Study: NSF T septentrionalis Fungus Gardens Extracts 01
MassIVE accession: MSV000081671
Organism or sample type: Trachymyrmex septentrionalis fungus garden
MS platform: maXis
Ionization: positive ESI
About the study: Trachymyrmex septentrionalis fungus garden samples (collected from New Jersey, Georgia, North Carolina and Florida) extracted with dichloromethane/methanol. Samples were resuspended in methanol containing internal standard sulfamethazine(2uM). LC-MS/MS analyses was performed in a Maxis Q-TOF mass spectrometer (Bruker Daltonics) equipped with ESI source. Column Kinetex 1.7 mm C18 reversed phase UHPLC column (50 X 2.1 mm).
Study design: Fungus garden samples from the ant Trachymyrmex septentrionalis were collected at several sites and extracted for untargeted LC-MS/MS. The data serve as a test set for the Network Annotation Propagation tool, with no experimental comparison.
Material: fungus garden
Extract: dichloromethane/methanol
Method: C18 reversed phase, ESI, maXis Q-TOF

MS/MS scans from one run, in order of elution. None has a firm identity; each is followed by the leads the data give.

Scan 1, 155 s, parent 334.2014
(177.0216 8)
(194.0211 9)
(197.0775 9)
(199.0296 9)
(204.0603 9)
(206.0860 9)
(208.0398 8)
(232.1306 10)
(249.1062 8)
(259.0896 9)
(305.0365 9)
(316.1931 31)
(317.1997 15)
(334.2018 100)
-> Tentative composition C19H28NO4+.

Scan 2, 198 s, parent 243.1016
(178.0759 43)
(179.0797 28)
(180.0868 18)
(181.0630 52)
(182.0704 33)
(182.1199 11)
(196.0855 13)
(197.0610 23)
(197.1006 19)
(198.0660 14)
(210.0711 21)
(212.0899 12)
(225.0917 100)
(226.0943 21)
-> Composition C15H15O3+; not identified further.

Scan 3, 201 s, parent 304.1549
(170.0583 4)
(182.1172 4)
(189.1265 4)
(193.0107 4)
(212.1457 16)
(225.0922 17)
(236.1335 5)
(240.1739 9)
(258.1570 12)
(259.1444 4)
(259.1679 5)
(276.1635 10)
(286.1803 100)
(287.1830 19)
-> Tentative composition C17H22NO4+. This scan alone may not settle the call. Much of the strong signal is not assigned to this ion.
